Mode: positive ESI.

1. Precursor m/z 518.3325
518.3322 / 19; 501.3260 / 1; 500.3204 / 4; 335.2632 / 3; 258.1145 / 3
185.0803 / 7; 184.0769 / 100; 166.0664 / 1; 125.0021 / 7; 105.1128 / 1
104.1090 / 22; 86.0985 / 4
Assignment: Likely formula C26H48NO7P ([M+H]+, ion C26H49NO7P+). Likely class: Glycerophospholipids. Retention time: 6.5 min.
Fragment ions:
  m/z 518.3322 C26H49NO7P+ precursor
  m/z 500.3204 C26H47NO6P+ (H2O lost)
  m/z 184.0769 C12H10NO+
  m/z 125.0021 C2H6O4P+
  m/z 104.1090 C5H14NO+
  m/z 86.0985 C5H12N+

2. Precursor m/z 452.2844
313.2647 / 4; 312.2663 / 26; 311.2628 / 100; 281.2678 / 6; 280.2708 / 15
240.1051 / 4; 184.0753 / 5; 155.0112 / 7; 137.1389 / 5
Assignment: Tentative composition C21H43NO7P+. A better scan would help confirm this. Retention time: 6.5 min.
Fragment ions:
  m/z 311.2628 C19H35O3+
  m/z 155.0112 C3H8O5P+

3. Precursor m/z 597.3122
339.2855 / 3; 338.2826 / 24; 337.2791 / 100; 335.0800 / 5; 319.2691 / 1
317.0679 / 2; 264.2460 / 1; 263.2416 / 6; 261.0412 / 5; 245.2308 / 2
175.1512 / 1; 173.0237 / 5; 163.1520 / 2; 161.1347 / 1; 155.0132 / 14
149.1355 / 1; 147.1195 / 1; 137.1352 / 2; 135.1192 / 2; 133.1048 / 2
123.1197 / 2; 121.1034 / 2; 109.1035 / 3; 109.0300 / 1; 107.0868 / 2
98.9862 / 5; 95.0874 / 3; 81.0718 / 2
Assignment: A weak lead: LPI 18:2, C27H49O12P, [M+H]+. A better scan would help confirm this. Retention time: 6.6 min.
Fragment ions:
  m/z 337.2791 C21H37O3+
  m/z 263.2416 C18H31O+
  m/z 98.9862 H4O4P+

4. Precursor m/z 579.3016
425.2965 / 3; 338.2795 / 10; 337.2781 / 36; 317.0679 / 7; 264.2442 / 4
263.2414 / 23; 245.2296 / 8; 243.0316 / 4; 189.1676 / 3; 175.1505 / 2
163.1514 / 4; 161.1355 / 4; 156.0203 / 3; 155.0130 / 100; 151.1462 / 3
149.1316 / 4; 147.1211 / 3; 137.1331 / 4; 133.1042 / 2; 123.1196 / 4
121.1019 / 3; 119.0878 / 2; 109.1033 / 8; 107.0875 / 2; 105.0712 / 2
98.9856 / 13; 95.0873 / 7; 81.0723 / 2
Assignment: A weak lead: LPI 18:2, C27H49O12P, [M+H-H2O]+. Retention time: 6.6 min.
Fragment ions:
  m/z 337.2781 C21H37O3+
  m/z 263.2414 C18H31O+
  m/z 245.2296 C18H29+
  m/z 137.1331 C10H17+
  m/z 109.1033 C8H13+
  m/z 98.9856 H4O4P+
  m/z 95.0873 C7H11+

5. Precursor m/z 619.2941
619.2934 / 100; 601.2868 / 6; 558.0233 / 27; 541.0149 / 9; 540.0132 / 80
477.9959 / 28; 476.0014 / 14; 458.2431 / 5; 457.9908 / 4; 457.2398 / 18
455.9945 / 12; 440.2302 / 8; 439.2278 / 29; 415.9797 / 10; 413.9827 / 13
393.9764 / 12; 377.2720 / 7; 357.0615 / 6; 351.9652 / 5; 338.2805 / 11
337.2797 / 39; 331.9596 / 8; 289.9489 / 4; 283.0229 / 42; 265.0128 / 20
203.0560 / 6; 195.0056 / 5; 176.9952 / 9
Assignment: Tentative composition C27H49NaO12P+. A better scan would help confirm this. Some main peaks are unassigned, so the spectrum may be mixed. Retention time: 6.6 min.

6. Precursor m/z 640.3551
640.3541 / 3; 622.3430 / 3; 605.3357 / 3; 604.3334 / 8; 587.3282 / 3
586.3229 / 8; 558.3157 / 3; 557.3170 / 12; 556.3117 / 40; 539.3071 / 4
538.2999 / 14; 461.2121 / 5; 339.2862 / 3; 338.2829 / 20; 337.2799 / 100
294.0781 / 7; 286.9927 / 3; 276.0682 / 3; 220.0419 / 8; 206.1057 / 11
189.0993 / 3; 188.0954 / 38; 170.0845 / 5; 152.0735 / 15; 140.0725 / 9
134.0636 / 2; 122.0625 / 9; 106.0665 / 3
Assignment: Tentative composition C29H55NO12P+. A better scan would help confirm this. Retention time: 6.6 min.
Fragment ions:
  m/z 640.3541 C29H55NO12P+ precursor
  m/z 461.2121 C18H38O11P+
  m/z 206.1057 C8H16NO5+
  m/z 140.0725 C7H10NO2+
  m/z 122.0625 C7H8NO+
Possible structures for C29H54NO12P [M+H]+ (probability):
  CCCCCC=CCC=CCCCCCCCC(=O)OC(CO)COP(=O)(O)OCCNCC1(O)OCC(O)C(O)C1O (0.10)
  CCCCCC=CCC=CCCCCCCCC(=O)OCC(O)COP(=O)(O)OCCNCC1(O)OCC(O)C(O)C1O (0.10)
  other (0.80)

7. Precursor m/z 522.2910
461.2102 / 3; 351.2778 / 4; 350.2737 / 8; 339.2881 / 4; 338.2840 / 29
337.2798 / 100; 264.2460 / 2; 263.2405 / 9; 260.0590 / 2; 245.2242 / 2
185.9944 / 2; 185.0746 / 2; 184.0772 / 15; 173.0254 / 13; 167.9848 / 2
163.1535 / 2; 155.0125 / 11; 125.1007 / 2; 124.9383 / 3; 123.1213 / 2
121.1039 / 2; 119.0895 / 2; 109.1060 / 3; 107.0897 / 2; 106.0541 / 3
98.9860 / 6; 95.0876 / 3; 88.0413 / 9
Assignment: Probably LPS 18:2, C24H44NO9P, as [M+H]+. Retention time: 6.6 min.
Fragment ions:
  m/z 350.2737 C21H36NO3+
  m/z 263.2405 C18H31O+
  m/z 184.0772 C12H10NO+
  m/z 98.9860 H4O4P+
  m/z 88.0413 C3H6NO2+

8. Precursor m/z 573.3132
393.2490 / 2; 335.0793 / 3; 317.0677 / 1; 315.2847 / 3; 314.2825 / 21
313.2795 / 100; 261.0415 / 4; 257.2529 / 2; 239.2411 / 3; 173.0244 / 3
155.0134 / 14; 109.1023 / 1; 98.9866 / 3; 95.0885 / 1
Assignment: The ion is C25H50O12P+. Some main peaks are unassigned, so the spectrum may be mixed. Retention time: 6.7 min.

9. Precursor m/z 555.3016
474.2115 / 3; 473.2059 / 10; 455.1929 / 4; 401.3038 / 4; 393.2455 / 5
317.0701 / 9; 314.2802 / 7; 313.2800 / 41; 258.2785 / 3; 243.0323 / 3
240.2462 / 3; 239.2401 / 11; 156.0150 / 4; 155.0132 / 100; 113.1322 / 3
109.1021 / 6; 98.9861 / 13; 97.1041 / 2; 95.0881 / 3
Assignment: Probably LPI 16:0, C25H49O12P, as [M+H-H2O]+. Retention time: 6.8 min.
Fragment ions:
  m/z 393.2455 C19H38O6P+
  m/z 239.2401 C16H31O+
  m/z 109.1021 C8H13+
  m/z 98.9861 H4O4P+

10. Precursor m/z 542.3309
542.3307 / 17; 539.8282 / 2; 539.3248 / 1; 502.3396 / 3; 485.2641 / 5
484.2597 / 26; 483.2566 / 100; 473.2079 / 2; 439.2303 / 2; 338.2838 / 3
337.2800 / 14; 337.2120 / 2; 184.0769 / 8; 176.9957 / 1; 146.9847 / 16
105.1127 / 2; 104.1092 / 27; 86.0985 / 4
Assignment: Likely formula C26H50NO7P ([M+Na]+, ion C26H50NNaO7P+). Likely class: Glycerophospholipids. A better scan would help confirm this. Retention time: 6.8 min.
Fragment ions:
  m/z 483.2566 C23H41NaO7P+ (C3H9N lost)
  m/z 184.0769 C12H10NO+
  m/z 146.9847 C4H4O4P+
  m/z 104.1092 C5H14NO+

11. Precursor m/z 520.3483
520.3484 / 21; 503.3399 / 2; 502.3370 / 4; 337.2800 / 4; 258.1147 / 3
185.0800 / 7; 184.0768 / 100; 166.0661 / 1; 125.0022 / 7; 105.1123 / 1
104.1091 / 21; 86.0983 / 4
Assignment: Likely formula C26H50NO7P ([M+H]+, ion C26H51NO7P+). Likely class: Glycerophospholipids. Retention time: 6.8 min.
Fragment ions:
  m/z 520.3484 C26H51NO7P+ precursor
  m/z 502.3370 C26H49NO6P+ (H2O lost)
  m/z 184.0768 C12H10NO+
  m/z 125.0022 C2H6O4P+
  m/z 104.1091 C5H14NO+

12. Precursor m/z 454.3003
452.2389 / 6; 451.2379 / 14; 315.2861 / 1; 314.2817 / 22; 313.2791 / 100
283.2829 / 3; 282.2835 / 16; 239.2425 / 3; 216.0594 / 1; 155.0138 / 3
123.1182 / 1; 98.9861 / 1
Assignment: Probably LPE 16:0, C21H44NO7P, as [M+H]+. Retention time: 6.9 min.
Fragment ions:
  m/z 313.2791 C19H37O3+
  m/z 282.2835 C18H36NO+

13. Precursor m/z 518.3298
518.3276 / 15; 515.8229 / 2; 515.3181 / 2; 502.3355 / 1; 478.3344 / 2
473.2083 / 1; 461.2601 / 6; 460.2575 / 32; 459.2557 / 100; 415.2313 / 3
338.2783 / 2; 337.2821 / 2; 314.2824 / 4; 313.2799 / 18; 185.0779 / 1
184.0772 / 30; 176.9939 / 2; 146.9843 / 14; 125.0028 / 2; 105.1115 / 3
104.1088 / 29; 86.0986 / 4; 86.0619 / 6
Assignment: Probably LPC 16:0, C24H50NO7P, as [M+Na]+. Retention time: 7.0 min.
Fragment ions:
  m/z 518.3276 C24H50NNaO7P+ precursor
  m/z 459.2557 C21H41NaO7P+ (C3H9N lost)
  m/z 184.0772 C12H10NO+
  m/z 104.1088 C5H14NO+
  m/z 86.0986 C5H12N+
  m/z 86.0619 C4H8NO+

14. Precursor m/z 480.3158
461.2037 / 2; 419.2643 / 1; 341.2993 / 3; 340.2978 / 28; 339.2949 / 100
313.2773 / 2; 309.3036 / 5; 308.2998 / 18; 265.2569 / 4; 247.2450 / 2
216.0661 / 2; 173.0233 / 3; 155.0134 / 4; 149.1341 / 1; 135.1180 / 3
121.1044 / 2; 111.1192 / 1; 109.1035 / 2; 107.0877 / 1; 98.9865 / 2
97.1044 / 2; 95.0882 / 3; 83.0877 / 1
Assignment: A weak lead: LPE 18:1, C23H46NO7P, [M+H]+. Retention time: 7.1 min.
Fragment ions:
  m/z 339.2949 C21H39O3+
  m/z 308.2998 C20H38NO+

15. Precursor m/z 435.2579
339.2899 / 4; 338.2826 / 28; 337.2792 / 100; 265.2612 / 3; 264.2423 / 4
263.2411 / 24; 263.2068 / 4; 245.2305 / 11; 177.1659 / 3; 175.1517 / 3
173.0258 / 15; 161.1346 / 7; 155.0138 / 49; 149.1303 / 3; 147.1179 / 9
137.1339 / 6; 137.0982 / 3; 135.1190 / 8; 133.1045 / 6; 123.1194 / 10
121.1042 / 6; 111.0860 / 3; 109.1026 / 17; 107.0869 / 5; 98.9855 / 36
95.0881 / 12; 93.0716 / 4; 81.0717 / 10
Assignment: A weak lead: LPA 18:2, C21H39O7P, [M+H]+. A better scan would help confirm this. Retention time: 7.1 min.
Fragment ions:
  m/z 337.2792 C21H37O3+ (H3PO4 lost)
  m/z 263.2411 C18H31O+
  m/z 245.2305 C18H29+
  m/z 161.1346 C12H17+
  m/z 147.1179 C11H15+
  m/z 137.1339 C10H17+
  m/z 135.1190 C10H15+
  m/z 123.1194 C9H15+
  m/z 109.1026 C8H13+
  m/z 107.0869 C8H11+
  m/z 98.9855 H4O4P+
  m/z 93.0716 C7H9+
  m/z 81.0717 C6H9+

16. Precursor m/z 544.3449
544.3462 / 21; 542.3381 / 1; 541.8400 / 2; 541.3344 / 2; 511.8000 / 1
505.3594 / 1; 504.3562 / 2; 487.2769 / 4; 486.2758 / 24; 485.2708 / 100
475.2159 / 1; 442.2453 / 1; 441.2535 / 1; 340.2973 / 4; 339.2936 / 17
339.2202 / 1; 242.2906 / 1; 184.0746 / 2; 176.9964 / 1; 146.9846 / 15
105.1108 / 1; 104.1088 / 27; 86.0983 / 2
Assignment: A weak lead: LPC 18:1, C26H52NO7P, [M+Na]+. Retention time: 7.2 min.
Fragment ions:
  m/z 544.3462 C26H52NNaO7P+ precursor
  m/z 485.2708 C23H43NaO7P+ (C3H9N lost)
  m/z 339.2936 C21H39O3+
  m/z 146.9846 C4H4O4P+
  m/z 104.1088 C5H14NO+

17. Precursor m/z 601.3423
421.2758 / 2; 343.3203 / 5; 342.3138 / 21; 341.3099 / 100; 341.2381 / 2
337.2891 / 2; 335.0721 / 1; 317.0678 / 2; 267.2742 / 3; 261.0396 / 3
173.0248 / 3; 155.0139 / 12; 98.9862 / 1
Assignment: Probably LPI 18:0, C27H53O12P, as [M+H]+. Retention time: 7.4 min.
Fragment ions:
  m/z 343.3203 C21H43O3+
  m/z 341.3099 C21H41O3+

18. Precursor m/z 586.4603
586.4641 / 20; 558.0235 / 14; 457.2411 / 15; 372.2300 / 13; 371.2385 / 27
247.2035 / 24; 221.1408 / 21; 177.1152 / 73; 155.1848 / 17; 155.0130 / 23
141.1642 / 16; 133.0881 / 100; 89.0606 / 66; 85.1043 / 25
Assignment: The ion is C29H64NO10+. Likely class: Organooxygen compounds. A better scan would help confirm this. Retention time: 7.4 min.
Fragment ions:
  m/z 221.1408 C10H21O5+
  m/z 141.1642 C10H21+
  m/z 133.0881 C6H13O3+
  m/z 89.0606 C4H9O2+

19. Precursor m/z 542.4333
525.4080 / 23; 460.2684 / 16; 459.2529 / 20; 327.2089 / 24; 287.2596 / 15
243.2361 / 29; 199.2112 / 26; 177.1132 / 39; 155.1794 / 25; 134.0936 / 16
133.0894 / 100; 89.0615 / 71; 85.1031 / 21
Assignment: Tentative composition C27H60NO9+. A better scan would help confirm this. Retention time: 7.4 min.
Fragment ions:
  m/z 525.4080 C27H57O9+ (NH3 lost)
  m/z 287.2596 C17H35O3+
  m/z 243.2361 C15H31O2+
  m/z 177.1132 C8H17O4+
  m/z 155.1794 C11H23+
  m/z 89.0615 C4H9O2+
  m/z 85.1031 C6H13+

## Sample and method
Source given for the study: food metagenome
Acquired on: maXis
Extract: ethanol-water (19:1)
Method: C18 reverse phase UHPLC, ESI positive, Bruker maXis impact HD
Setting: solid material, frozen
Material: Infant_formula_NFS
Study: GFOP - Food - Beverage - Data set 1
Tags: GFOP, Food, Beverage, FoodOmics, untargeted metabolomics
